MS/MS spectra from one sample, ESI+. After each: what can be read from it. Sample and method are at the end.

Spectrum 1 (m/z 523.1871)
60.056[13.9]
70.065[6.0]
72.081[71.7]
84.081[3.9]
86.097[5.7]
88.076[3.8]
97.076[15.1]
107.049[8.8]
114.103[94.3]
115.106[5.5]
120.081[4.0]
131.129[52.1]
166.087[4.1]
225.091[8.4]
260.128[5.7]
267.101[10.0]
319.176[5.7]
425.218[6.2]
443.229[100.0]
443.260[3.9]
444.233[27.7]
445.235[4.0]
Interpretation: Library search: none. No formula scored well. Low-mass fragments fit 131.129 C5H15N4+, 114.103 C5H12N3+, 107.049 C7H7O+, 97.076 C5H9N2+, 86.097 C5H12N+, 72.081 C4H10N+, 70.065 C4H8N+. It comes off at 178 s.

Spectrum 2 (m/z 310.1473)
59.050[36.6] C3H7O+
81.070[5.8] C6H9+
85.065[4.5] C5H9O+
93.070[5.0] C7H9+
95.086[6.1] C7H11+
99.044[5.9] C5H7O2+
105.070[4.6] C8H9+
107.086[8.4] C8H11+
109.065[5.1] C7H9O+
109.101[4.9] C8H13+
117.091[7.7] C6H13O2+
121.101[6.5] C9H13+
123.081[5.0] C8H11O+
125.096[7.9] C8H13O+
126.092[5.5] C7H12NO+
132.102[24.5] C6H14NO2+
133.101[4.7] C10H13+
161.042[74.3] C10H9S+
162.045[9.3]
209.118[4.9] C12H17O3+
247.144[4.8]
310.147[100.0] C16H24NO3S+ precursor
Interpretation: Ion C16H24NO3S+, likely [M+H]+ of C16H23NO3S; structure open. Estimated probability 0.86. It comes off at 188 s.
Possible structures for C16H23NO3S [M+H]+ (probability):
  0.30 OCCN(CCO)CCOCCc1ccc2sccc2c1
  0.70 none of these

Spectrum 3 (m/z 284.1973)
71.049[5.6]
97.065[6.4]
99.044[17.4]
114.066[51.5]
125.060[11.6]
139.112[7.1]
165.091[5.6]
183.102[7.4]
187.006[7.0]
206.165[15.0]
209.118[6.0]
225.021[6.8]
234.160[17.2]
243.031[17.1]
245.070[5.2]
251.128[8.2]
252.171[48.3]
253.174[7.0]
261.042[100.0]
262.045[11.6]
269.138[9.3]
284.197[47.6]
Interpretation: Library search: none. No formula scored well. Precursor loses CH4O to 252.171. Low-mass fragments fit 139.112 C9H15O+, 125.060 C7H9O2+, 114.066 C4H8N3O+, 99.044 C5H7O2+, 97.065 C6H9O+, 71.049 C4H7O+. It comes off at 182 s.

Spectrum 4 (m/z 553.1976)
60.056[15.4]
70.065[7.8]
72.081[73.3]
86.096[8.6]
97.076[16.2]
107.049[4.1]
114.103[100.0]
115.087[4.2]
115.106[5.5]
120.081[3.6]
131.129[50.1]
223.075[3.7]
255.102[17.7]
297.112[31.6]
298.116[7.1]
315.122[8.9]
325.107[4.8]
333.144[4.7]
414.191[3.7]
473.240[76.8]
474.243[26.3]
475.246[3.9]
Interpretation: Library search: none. No formula scored well. Precursor loses SO3 to 473.240. Low-mass fragments fit 131.129 C5H15N4+, 114.103 C5H12N3+, 97.076 C5H9N2+, 86.096 C5H12N+, 72.081 C4H10N+, 70.065 C4H8N+. It comes off at 175 s.

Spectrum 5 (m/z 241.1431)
71.049[26.8] C4H7O+
81.070[37.2] C6H9+
83.049[78.6] C5H7O+
93.070[29.0] C7H9+
95.086[77.5] C7H11+
99.044[65.4] C5H7O2+
101.060[52.4] C5H9O2+
107.086[28.3] C8H11+
119.086[46.5] C9H11+
121.101[78.9] C9H13+
123.081[49.1] C8H11O+
123.117[60.5] C9H15+
125.096[47.8] C8H13O+
137.097[49.7] C9H13O+
163.076[32.8] C10H11O2+
163.112[30.4] C11H15O+
165.128[28.7] C11H17O+
181.122[35.3] C11H17O2+
196.134[100.0]
205.123[28.8] C13H17O2+
223.133[27.6] C13H19O3+
241.143[41.4] C13H21O4+ precursor
Interpretation: Ion formula probably C13H21O4+. Estimated probability 0.87. It comes off at 194 s.
Possible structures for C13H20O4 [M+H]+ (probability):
  0.04 bis(prop-2-enyl) heptanedioate, C=CCOC(=O)CCCCCC(=O)OCC=C
  0.03 C#CCOC(=O)CCCCCCCCC(=O)O (in silico)
  0.03 9-acetyloxynona-2,7-dienyl acetate, CC(=O)OCC=CCCCC=CCOC(C)=O
  0.90 none of these

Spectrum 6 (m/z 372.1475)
70.065[15.8] C4H8N+
72.045[2.5]
72.081[4.2] C4H10N+
74.060[7.1] C3H8NO+
100.076[3.2] C5H10NO+
118.050[10.8] C4H8NO3+
130.078[2.6]
146.081[30.9] C6H12NO3+
163.058[64.5] C10H11S+
164.061[6.7]
165.073[14.8] C10H13S+
191.053[22.3] C11H11OS+
192.056[2.9]
209.063[31.4] C11H13O2S+
210.067[4.4]
296.132[7.7] C15H22NO3S+
308.131[2.1]
326.142[5.0] C16H24NO4S+
354.137[14.2] C17H24NO5S+
355.141[3.0]
372.148[100.0] C17H26NO6S+ precursor
Interpretation: Ion formula probably C17H26NO6S+. Estimated probability 0.59. It comes off at 170 s.

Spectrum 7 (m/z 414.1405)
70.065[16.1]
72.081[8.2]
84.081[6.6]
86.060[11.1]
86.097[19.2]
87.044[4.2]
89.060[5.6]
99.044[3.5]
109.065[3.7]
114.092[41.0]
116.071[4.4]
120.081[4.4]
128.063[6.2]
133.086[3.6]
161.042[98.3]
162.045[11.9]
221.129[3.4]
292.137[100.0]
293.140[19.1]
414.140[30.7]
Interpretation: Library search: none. Ranked ion formulas (unconfirmed): C19H28NO5S2+, score 0.41. Low-mass fragments fit 114.092 C6H12NO+, 89.060 C4H9O2+, 86.097 C5H12N+, 86.060 C4H8NO+, 84.081 C5H10N+, 72.081 C4H10N+, 70.065 C4H8N+. Commonly read as 86.097 (leucine or isoleucine immonium), 70.065 (proline immonium), though other structures fit. It comes off at 176 s.

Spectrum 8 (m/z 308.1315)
60.045[14.2] C2H6NO+
70.065[3.6] C4H8N+
86.060[37.7] C4H8NO+
88.076[5.1] C4H10NO+
114.091[10.7] C6H12NO+
128.062[2.6]
130.086[7.8] C6H12NO2+
132.102[8.2] C6H14NO2+
147.026[10.8] C9H7S+
149.042[2.2]
160.034[2.4]
161.042[58.2] C10H9S+
162.045[7.0]
177.037[19.3] C10H9OS+
178.040[2.1]
308.131[100.0] C16H22NO3S+ precursor
Interpretation: Ion C16H22NO3S+, likely [M+H]+ of C16H21NO3S; structure open. Estimated probability 0.87. It comes off at 198 s.

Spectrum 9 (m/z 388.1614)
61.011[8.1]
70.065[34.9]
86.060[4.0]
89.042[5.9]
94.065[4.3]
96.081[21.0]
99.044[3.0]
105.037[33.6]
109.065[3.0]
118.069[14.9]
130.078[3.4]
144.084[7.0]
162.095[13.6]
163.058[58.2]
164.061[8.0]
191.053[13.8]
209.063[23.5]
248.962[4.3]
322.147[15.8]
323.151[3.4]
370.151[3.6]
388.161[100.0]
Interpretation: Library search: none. Ranked ion formulas (unconfirmed): C18H30NO4S2+, score 0.55. The first would be C18H29NO4S2 as [M+H]+. If C18H30NO4S2+: fragment formulas: 370.151 C18H28NO3S2+, 322.147 C17H24NO3S+, 209.063 C11H13O2S+, 191.053 C11H11OS+, 163.058 C10H11S+, 162.095 C7H16NOS+, 144.084 C7H14NS+, 118.069 C5H12NS+, 109.065 C7H9O+, 105.037 C4H9OS+, 99.044 C5H7O2+, 96.081 C6H10N+, 94.065 C6H8N+, 89.042 C4H9S+, 86.060 C4H8NO+, 70.065 C4H8N+, 61.011 C2H5S+. It comes off at 188 s.

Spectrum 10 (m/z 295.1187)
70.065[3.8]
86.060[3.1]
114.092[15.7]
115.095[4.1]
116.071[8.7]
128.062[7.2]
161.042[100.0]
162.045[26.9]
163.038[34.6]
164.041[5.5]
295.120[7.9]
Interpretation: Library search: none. No formula scored well. Low-mass fragments fit 116.071 C5H10NO2+, 114.092 C6H12NO+. It comes off at 193 s.

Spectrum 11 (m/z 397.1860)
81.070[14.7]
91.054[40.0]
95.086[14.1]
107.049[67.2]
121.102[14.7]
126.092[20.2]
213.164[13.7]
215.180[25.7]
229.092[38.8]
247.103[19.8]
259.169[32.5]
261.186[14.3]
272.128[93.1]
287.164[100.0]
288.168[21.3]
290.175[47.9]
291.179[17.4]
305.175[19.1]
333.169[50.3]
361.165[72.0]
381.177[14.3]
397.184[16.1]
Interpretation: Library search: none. No formula scored well. Precursor loses 2 H2O to 361.165, CH2O2 + H2O to 333.169. Low-mass fragments fit 126.092 C7H12NO+, 121.102 C9H13+, 107.049 C7H7O+, 95.086 C7H11+, 91.054 C7H7+, 81.070 C6H9+. Commonly read as 91.054 (benzyl or tropylium), though other structures fit. It comes off at 182 s.

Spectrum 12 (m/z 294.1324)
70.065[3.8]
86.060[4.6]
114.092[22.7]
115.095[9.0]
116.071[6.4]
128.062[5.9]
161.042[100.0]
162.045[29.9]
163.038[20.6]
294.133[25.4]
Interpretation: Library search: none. No formula scored well. Low-mass fragments fit 116.071 C5H10NO2+, 114.092 C6H12NO+. It comes off at 195 s.

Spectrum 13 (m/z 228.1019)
81.070[13.8] C6H9+
83.049[11.8] C5H7O+
95.049[65.9] C6H7O+
105.034[12.2] C7H5O+
107.086[13.6] C8H11+
109.065[13.4] C7H9O+
109.101[13.0]
113.060[15.5] C6H9O2+
121.101[13.3]
123.081[14.9] C8H11O+
127.076[34.3]
133.102[16.7]
135.081[11.0] C9H11O+
147.117[23.2]
149.060[54.6] C9H9O2+
151.112[13.8]
165.128[11.1]
175.112[13.5]
182.097[71.2] C13H12N+
193.123[21.2]
207.033[18.8]
228.102[100.0] C14H14NO2+ precursor
Interpretation: Ion C14H14NO2+, likely [M+H]+ of C14H13NO2; structure open. Estimated probability 0.84. It comes off at 205 s.

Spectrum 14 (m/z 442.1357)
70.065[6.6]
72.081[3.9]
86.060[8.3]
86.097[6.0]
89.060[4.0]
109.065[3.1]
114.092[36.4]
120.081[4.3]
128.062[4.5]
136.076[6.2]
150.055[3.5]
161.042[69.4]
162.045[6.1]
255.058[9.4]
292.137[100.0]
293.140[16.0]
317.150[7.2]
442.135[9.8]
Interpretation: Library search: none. No formula scored well. Low-mass fragments fit 136.076 C8H10NO+, 114.092 C6H12NO+, 86.097 C5H12N+, 86.060 C4H8NO+, 70.065 C4H8N+. It comes off at 183 s.

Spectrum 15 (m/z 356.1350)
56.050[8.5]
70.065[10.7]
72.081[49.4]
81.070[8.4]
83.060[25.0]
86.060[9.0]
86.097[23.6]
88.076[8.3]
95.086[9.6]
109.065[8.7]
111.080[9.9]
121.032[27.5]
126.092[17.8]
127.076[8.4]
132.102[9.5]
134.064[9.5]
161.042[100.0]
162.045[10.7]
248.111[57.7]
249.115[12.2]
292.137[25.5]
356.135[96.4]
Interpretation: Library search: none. Ranked ion formulas (unconfirmed): C17H26NO3S2+, score 0.32. Low-mass fragments fit 132.102 C6H14NO2+, 127.076 C7H11O2+, 126.092 C7H12NO+, 111.080 C7H11O+, 109.065 C7H9O+, 95.086 C7H11+, 88.076 C4H10NO+, 86.097 C5H12N+, 86.060 C4H8NO+, 83.060 C4H7N2+, 81.070 C6H9+, 72.081 C4H10N+, 70.065 C4H8N+, 56.050 C3H6N+. Commonly read as 86.097 (leucine or isoleucine immonium), though other structures fit. It comes off at 187 s.

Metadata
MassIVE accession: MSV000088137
